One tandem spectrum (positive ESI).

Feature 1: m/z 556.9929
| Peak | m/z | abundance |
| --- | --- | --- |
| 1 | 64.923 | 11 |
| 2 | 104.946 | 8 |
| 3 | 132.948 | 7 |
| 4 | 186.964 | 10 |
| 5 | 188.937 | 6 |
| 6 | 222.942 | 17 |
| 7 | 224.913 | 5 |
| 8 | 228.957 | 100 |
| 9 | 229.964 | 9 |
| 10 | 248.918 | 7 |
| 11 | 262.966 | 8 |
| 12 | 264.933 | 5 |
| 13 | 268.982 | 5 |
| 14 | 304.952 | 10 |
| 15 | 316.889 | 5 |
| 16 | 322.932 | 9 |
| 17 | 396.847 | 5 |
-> Reads as inorganic or metal-containing ion. A better scan would help confirm this. Confidence 0.78. Retention time: 573 s.

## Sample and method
Instrument: impact HD
Time: 48 h
Extract: 50% methanol-water
Run type: medium control
Medium: diluted BHI
Setting: anaerobic
Treatment: coffee extract
Title: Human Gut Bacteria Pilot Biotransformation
